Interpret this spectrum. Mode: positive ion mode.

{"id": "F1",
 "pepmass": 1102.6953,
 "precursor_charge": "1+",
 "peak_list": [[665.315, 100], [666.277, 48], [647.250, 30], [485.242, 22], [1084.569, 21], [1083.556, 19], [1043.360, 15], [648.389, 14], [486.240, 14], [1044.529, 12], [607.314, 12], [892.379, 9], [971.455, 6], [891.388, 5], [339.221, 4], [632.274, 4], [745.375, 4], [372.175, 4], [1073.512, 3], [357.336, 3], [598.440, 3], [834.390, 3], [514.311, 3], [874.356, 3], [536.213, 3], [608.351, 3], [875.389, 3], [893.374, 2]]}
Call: Tentatively Aureobasidin A, CCC(C)C1NC(=O)C2CCCN2C(=O)C(Cc2ccccc2)N(C)C(=O)C(Cc2ccccc2)NC(=O)C(C(C)C)N(C)C(=O)C(C(C)CC)OC(=O)C(C(C)(C)O)N(C)C(=O)C(CC(C)C)NC(=O)C(C(C)C)N(C)C1=O or a related isomer (C60H92N8O11, [M+H]+). The selected precursor is its M+1 isotope peak. It comes off at 30.1 min. Energy setting: 35.

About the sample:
Source given for the study: Brassica oleracea var. capitata
MS platform: LTQ-FT (Thermo Fisher Scientific)
This injection: cultivar: Teruyoshi; tissue: leaf; organism: Brassica oleracea var. capitata
Data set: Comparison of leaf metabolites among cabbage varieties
